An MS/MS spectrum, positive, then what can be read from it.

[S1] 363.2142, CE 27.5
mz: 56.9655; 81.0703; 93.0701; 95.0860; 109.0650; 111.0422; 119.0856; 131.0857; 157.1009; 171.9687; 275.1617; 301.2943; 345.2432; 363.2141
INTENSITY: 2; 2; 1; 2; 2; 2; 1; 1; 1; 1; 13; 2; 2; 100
assignment: -; C6H9+; C7H9+; C7H11+; C7H9O+; C4H8NaO2+; C9H11+; C10H11+; C12H13+; -; C15H24NaO3+ (C4H8O2 lost); -; -; C19H32NaO5+ (precursor)
What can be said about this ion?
Tentative composition C19H32NaO5+. (p = 0.74).
Structure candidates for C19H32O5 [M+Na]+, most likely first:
CCCC(=O)OCC1(CO)CC(=CCC(C(C)C)C(C)C)C(=O)O1 (0.29)
something else (0.71)

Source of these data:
Source given for the study: Taraxacum mongolicum
Acquired on: Q Exactive
Data set: Reference metabolome of Taraxacum mongolicum, several tissues, redundant spectra removed
